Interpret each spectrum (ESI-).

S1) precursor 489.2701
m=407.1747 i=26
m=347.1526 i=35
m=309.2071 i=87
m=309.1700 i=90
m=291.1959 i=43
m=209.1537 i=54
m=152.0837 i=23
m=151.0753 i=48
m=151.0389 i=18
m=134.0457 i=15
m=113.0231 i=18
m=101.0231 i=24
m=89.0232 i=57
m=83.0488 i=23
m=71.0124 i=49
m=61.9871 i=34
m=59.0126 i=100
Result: Mass differences fit C6H12O6 to 309.2071. Low-mass fragments fit 152.0837 C7H10N3O-. Collision energy 27.5.

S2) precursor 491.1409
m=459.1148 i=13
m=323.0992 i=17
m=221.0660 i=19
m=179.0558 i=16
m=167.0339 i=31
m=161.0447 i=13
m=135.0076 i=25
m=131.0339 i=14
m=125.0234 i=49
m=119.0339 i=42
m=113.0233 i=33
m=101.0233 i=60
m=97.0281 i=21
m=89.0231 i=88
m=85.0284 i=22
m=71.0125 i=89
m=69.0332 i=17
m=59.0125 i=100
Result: Likely formula C20H28O14 ([M-H]-, ion C20H27O14-). Collision energy 27.5.

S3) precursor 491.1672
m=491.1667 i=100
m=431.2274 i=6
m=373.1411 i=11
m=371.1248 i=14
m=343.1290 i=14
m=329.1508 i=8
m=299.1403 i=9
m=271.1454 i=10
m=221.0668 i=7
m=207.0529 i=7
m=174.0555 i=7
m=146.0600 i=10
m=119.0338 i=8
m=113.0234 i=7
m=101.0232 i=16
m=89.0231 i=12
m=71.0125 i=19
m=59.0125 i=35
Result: Reads as metal adduct ion. Confidence 0.56. Collision energy 27.5.

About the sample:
Study organism: Opuntia dillenii
MS platform: Q Exactive
Project: Reference metabolome of Opuntia dillenii, several tissues, redundant spectra removed
